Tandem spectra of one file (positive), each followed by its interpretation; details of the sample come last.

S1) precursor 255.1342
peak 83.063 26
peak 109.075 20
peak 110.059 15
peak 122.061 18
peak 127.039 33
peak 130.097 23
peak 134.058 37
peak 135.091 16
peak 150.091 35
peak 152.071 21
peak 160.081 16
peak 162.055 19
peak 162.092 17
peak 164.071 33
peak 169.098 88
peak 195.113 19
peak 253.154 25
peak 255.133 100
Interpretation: Tentative composition C12H19N2O4+. This ion alone may not settle the call. tR 1.8 min.
Peak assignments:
  109.075 C6H9N2+ (C6H10O4 lost)
  110.059 C6H8NO+ (C6H11NO3 lost)
  122.061 C7H8NO+ (C5H11NO3 lost)
  127.039 C6H7O3+ (C6H12N2O lost)
  150.091 C9H12NO+ (C3H7NO3 lost)
  152.071 C8H10NO2+ (C4H9NO2 lost)
  162.055 C9H8NO2+ (C3H11NO2 lost)
  162.092 C10H12NO+ (C2H7NO3 lost)
  164.071 C9H10NO2+ (C3H9NO2 lost)
  169.098 C8H13N2O2+ (C4H6O2 lost)
  195.113 C10H15N2O2+ (C2H4O2 lost)
  255.133 precursor

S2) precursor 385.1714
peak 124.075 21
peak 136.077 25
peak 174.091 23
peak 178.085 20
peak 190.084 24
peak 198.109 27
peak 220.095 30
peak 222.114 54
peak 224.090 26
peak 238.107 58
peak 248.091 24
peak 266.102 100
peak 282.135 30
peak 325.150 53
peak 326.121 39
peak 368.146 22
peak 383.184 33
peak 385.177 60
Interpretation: Mass differences fit NH3 to 368.146, C2H4O2 to 325.150. Candidate ion formulas, none certain: C16H25N4O7+ 0.42. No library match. tR 1.9 min.

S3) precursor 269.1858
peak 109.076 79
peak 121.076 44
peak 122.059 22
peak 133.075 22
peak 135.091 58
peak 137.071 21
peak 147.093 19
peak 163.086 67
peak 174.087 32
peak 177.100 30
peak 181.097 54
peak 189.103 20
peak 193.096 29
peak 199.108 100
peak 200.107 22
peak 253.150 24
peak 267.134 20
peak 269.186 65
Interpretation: Low-mass fragments fit 109.076 C6H9N2+. Candidate ion formulas, none certain: C14H25N2O3+ 0.37. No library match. tR 1.9 min.

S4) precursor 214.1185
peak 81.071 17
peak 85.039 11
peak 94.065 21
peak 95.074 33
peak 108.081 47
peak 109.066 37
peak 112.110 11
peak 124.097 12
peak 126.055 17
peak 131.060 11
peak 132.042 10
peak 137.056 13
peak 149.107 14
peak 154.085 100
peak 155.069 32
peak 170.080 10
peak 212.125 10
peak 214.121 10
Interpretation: Ion C9H16N3O3+, likely [M+H]+ of C9H15N3O3; structure open. tR 1.9 min.
Peak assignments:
  81.071 C6H9+ (C3H7N3O3 lost)
  85.039 C3H5N2O+ (C6H11NO2 lost)
  94.065 C6H8N+ (C3H8N2O3 lost)
  108.081 C7H10N+ (C2H6N2O3 lost)
  109.066 C7H9O+ (C2H7N3O2 lost)
  126.055 C6H8NO2+ (C3H8N2O lost)
  131.060 C8H7N2+ (CH9NO3 lost)
  154.085 C8H12NO2+ (CH4N2O lost)
  155.069 C6H9N3O2+•
  170.080 C8H12NO3+ (CH4N2 lost)
  214.121 precursor

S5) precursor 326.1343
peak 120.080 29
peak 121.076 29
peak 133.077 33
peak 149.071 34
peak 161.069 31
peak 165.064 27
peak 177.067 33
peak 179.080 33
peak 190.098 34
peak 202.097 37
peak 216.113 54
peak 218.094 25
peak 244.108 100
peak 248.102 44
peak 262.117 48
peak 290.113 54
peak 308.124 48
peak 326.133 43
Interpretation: Ion C14H20N3O6+, likely [M+H]+ of C14H19N3O6; structure open. tR 1.9 min.
Peak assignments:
  120.080 C8H10N+
  121.076 C7H9N2+
  133.077 C8H9N2+ (C6H11NO6 lost)
  149.071 C8H9N2O+ (C6H11NO5 lost)
  177.067 C9H9N2O2+ (C5H11NO4 lost)
  190.098 C10H12N3O+ (C4H8O5 lost)
  202.097 C11H12N3O+ (C3H8O5 lost)
  216.113 C12H14N3O+ (C2H6O5 lost)
  218.094 C13H14O3+•
  244.108 C13H14N3O2+ (CH6O4 lost)
  248.102 C12H14N3O3+ (C2H6O3 lost)
  262.117 C13H16N3O3+ (CH2O2 + H2O lost)
  290.113 C14H16N3O4+ (2 H2O lost)
  308.124 C14H18N3O5+ (H2O lost)
  326.133 precursor

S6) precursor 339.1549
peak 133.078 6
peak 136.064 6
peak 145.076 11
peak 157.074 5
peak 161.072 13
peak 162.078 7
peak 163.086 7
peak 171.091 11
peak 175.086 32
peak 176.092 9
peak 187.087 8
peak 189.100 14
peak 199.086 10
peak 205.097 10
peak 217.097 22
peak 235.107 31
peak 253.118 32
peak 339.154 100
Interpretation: Ion C16H23N2O6+, likely [M+H]+ of C16H22N2O6; structure open. tR 1.9 min.
Peak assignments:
  136.064 C7H8N2O+•
  145.076 C9H9N2+ (C7H14O6 lost)
  162.078 C9H10N2O+•
  163.086 C9H11N2O+ (C7H12O5 lost)
  171.091 C11H11N2+ (C5H12O6 lost)
  175.086 C10H11N2O+ (C6H12O5 lost)
  187.087 C11H11N2O+ (C5H12O5 lost)
  205.097 C11H13N2O2+ (C5H10O4 lost)
  217.097 C12H13N2O2+ (C4H10O4 lost)
  235.107 C12H15N2O3+ (C4H8O3 lost)
  253.118 C12H17N2O4+ (C4H6O2 lost)
  339.154 precursor

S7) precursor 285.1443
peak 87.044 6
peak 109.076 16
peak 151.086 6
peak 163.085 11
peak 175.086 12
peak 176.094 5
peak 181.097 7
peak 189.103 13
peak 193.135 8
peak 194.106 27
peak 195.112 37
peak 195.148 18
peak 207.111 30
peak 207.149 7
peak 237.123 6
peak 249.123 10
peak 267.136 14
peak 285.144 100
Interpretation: Ion C13H21N2O5+, likely [M+H]+ of C13H20N2O5; structure open. tR 1.9 min.
Peak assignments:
  87.044 C4H7O2+ (C9H14N2O3 lost)
  109.076 C6H9N2+ (C7H12O5 lost)
  151.086 C8H11N2O+ (C5H10O4 lost)
  175.086 C10H11N2O+ (C3H10O4 lost)
  176.094 C10H12N2O+•
  181.097 C9H13N2O2+ (C4H8O3 lost)
  189.103 C11H13N2O+ (C2H8O4 lost)
  194.106 C10H14N2O2+•
  195.112 C10H15N2O2+ (C3H6O3 lost)
  195.148 C11H19N2O+ (C2H2O4 lost)
  207.111 C11H15N2O2+ (C2H6O3 lost)
  207.149 C12H19N2O+ (CH2O4 lost)
  237.123 C12H17N2O3+ (CH4O2 lost)
  249.123 C13H17N2O3+ (2 H2O lost)
  285.144 precursor

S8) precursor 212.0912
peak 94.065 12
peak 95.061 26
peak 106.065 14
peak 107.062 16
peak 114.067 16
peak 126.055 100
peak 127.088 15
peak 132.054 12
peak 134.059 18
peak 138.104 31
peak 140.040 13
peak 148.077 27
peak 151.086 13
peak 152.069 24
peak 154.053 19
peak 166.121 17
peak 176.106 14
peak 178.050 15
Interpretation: Ion formula C10H14NO4+; adduct and structure open. tR 2.0 min.

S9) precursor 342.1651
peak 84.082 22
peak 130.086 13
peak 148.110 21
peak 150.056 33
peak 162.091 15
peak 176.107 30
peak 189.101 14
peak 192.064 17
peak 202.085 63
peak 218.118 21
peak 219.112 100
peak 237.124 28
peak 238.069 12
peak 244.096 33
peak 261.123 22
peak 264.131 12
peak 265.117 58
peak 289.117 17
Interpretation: Tentative composition C15H24N3O6+. tR 2.1 min.
Peak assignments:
  130.086 C6H12NO2+
  162.091 C10H12NO+ (C5H12N2O5 lost)
  176.107 C11H14NO+ (C4H10N2O5 lost)
  189.101 C11H13N2O+ (C4H11NO5 lost)
  192.064 C10H10NO3+ (C5H14N2O3 lost)
  202.085 C12H12NO2+ (C3H12N2O4 lost)
  218.118 C13H16NO2+ (C2H8N2O4 lost)
  219.112 C12H15N2O2+ (C3H9NO4 lost)
  237.124 C12H17N2O3+ (C3H7NO3 lost)
  238.069 C11H12NO5+ (C4H12N2O lost)
  244.096 C14H14NO3+ (CH10N2O3 lost)
  261.123 C14H17N2O3+ (CH7NO3 lost)
  265.117 C13H17N2O4+ (C2H7NO2 lost)
  289.117 C15H17N2O4+ (2 H2O + NH3 lost)

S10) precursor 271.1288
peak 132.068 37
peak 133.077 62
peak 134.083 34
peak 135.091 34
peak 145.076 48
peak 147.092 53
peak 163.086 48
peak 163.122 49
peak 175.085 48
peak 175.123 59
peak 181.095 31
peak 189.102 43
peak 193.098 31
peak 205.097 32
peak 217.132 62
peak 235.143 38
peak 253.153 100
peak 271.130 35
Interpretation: Ion C12H19N2O5+, likely [M+H]+ of C12H18N2O5; structure open. tR 2.1 min.
Candidates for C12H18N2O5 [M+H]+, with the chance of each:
  OCC(O)C=Cc1cnc(CC(O)C(O)CO)cn1, p=0.18
  not listed, p=0.82
Peak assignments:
  132.068 C8H8N2+•
  133.077 C8H9N2+ (C4H10O5 lost)
  134.083 C8H10N2+•
  145.076 C9H9N2+ (C3H10O5 lost)
  163.086 C9H11N2O+ (C3H8O4 lost)
  163.122 C10H15N2+ (C2H4O5 lost)
  175.085 C10H11N2O+ (C2H8O4 lost)
  175.123 C11H15N2+ (CH4O5 lost)
  189.102 C11H13N2O+ (CH6O4 lost)
  193.098 C10H13N2O2+ (C2H6O3 lost)
  205.097 C11H13N2O2+ (CH6O3 lost)
  271.130 precursor

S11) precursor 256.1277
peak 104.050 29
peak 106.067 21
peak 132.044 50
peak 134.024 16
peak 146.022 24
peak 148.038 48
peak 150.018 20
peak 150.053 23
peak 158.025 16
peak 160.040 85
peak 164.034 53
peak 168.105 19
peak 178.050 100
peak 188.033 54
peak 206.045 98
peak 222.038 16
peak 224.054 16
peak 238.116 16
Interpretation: Mass differences fit H2O to 238.116. Low-mass fragments fit 104.050 C7H6N+. Formula: undetermined. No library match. tR 2.1 min.

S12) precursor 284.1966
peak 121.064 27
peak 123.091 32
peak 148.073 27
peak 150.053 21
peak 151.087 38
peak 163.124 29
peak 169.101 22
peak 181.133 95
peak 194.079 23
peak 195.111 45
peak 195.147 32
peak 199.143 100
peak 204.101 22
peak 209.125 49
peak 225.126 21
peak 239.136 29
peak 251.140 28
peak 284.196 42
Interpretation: Tentative composition C14H26N3O3+. Much of the strong signal is not assigned to this ion. tR 2.1 min.

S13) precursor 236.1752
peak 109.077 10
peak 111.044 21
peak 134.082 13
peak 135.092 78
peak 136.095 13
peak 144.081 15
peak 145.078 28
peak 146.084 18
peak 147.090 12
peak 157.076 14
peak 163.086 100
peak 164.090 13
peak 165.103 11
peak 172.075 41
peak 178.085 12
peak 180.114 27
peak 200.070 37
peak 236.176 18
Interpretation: Low-mass fragments fit 109.077 C6H9N2+. Formula: undetermined. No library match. tR 2.1 min.

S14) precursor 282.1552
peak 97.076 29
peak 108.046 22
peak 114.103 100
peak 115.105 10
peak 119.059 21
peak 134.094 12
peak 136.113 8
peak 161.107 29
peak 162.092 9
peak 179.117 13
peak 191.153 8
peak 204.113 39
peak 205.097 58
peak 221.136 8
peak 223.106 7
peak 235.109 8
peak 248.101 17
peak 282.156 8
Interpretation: Low-mass fragments fit 161.107 C10H13N2+, 136.113 C9H14N+, 97.076 C5H9N2+. Candidate ion formulas, none certain: C12H20N5O3+ 0.11. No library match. tR 2.2 min.

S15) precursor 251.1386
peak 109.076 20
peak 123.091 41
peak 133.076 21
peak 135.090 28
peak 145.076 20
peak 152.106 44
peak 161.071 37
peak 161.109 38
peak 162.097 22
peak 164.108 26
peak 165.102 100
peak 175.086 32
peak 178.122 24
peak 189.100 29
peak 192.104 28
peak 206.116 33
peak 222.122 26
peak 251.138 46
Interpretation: Tentative composition C13H19N2O3+. tR 2.2 min.
Peak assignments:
  109.076 C6H9N2+ (C7H10O3 lost)
  123.091 C7H11N2+ (C6H8O3 lost)
  133.076 C8H9N2+ (C5H10O3 lost)
  145.076 C9H9N2+ (C4H10O3 lost)
  152.106 C9H14NO+ (C4H5NO2 lost)
  161.071 C9H9N2O+ (C4H10O2 lost)
  164.108 C10H14NO+ (C3H5NO2 lost)
  165.102 C9H13N2O+ (C4H6O2 lost)
  175.086 C10H11N2O+ (C3H8O2 lost)
  178.122 C11H16NO+ (C2H3NO2 lost)
  206.116 C12H16NO2+ (CH3NO lost)
  251.138 precursor

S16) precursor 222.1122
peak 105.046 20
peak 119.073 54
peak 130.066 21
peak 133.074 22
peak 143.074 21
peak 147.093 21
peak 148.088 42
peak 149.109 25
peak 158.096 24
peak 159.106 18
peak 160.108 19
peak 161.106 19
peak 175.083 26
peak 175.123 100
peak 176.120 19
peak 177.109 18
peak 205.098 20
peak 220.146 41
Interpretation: Ion C12H16NO3+, likely [M+H]+ of C12H15NO3; structure open. Much of the strong signal is not assigned to this ion. tR 2.2 min.

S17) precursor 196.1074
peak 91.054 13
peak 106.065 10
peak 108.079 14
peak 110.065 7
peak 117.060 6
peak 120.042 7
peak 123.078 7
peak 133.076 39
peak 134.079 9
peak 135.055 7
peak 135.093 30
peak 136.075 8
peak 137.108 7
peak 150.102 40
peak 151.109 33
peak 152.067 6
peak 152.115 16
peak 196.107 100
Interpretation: Ion formula C9H14N3O2+; adduct and structure open. A better scan would help confirm this. tR 2.3 min.

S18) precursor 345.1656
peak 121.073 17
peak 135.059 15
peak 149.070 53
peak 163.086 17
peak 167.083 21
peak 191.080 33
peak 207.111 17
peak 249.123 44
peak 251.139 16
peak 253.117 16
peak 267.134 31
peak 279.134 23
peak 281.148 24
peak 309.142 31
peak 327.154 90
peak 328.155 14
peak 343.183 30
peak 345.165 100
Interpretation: Tentative composition C15H25N2O7+. tR 2.3 min.
Peak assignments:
  149.070 C8H9N2O+ (C7H16O6 lost)
  163.086 C9H11N2O+ (C6H14O6 lost)
  249.123 C13H17N2O3+ (C2H8O4 lost)
  251.139 C13H19N2O3+ (C2H6O4 lost)
  253.117 C12H17N2O4+ (C3H8O3 lost)
  267.134 C13H19N2O4+ (C2H6O3 lost)
  279.134 C14H19N2O4+ (CH6O3 lost)
  281.148 C14H21N2O4+ (CH2O2 + H2O lost)
  309.142 C15H21N2O5+ (2 H2O lost)
  327.154 C15H23N2O6+ (H2O lost)
  345.165 precursor

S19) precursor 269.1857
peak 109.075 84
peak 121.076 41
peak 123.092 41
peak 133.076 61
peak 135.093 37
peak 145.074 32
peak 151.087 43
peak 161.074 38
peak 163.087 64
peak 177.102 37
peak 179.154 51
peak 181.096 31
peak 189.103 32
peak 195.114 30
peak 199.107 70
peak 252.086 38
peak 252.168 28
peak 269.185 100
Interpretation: Low-mass fragments fit 123.092 C7H11N2+, 121.076 C7H9N2+, 109.075 C6H9N2+. Candidate ion formulas, none certain: C14H25N2O3+ 0.21. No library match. tR 2.3 min.

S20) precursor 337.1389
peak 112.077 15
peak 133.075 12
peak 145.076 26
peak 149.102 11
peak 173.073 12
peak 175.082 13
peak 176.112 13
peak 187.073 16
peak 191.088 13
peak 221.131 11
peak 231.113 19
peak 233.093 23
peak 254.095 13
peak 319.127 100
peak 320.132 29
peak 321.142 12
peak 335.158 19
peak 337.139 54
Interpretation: Mass differences fit H2O to 319.127. Low-mass fragments fit 145.076 C9H9N2+. Formula: undetermined. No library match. tR 2.3 min.

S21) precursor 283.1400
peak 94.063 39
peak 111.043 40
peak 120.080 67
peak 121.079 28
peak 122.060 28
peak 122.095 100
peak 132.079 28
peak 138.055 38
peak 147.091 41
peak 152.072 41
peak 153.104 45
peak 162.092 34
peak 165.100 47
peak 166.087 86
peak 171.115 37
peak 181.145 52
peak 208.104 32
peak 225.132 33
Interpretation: Low-mass fragments fit 120.080 C8H10N+. Possible markers: 120.080 (phenylalanine immonium). Candidate ion formulas, none certain: C12H19N4O4+ 0.13. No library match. tR 2.4 min.

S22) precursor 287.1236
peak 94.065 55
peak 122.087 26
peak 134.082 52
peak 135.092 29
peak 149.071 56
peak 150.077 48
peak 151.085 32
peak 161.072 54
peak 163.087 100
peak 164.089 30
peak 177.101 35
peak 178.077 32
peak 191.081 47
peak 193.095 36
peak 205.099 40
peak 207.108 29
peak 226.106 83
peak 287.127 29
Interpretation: Tentative composition C12H19N2O6+. tR 2.4 min.
Peak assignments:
  94.065 C6H8N+ (C6H11NO6 lost)
  149.071 C8H9N2O+ (C4H10O5 lost)
  151.085 C8H11N2O+ (C4H8O5 lost)
  163.087 C9H11N2O+ (C3H8O5 lost)
  177.101 C10H13N2O+ (C2H6O5 lost)
  191.081 C10H11N2O2+ (C2H8O4 lost)
  226.106 C11H16NO4+ (CH3NO2 lost)

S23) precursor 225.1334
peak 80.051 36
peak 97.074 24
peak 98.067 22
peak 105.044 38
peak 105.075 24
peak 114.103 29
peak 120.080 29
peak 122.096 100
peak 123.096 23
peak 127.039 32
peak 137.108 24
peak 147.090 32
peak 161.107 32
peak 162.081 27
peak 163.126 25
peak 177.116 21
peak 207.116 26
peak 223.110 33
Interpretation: Tentative composition C10H17N4O2+. This spectrum alone may not be enough to confirm it. tR 2.4 min.

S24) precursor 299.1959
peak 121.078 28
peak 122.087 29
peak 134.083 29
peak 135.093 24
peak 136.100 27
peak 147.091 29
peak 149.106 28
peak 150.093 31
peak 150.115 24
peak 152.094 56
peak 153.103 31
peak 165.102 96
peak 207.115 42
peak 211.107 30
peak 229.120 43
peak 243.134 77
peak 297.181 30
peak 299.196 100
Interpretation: Mass differences fit C4H8 to 243.134. Candidate ion formulas, none certain: C15H27N2O4+ 0.14. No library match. tR 2.5 min.

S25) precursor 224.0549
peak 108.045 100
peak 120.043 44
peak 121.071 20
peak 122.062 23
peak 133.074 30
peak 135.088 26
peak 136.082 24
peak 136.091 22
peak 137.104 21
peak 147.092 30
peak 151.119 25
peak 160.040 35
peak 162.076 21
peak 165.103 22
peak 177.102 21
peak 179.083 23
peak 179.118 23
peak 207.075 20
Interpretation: Tentative composition C10H10NO5+. Much of the strong signal is not assigned to this ion. tR 2.5 min.

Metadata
Species: Solanum tuberosum
MS platform: maXis Impact
Sample metadata: treatment: Chips; strain: Russet Burbank; flesh color: White; material: potato tuber; method: C18 reversed-phase, positive polarity, maXis Impact
Study: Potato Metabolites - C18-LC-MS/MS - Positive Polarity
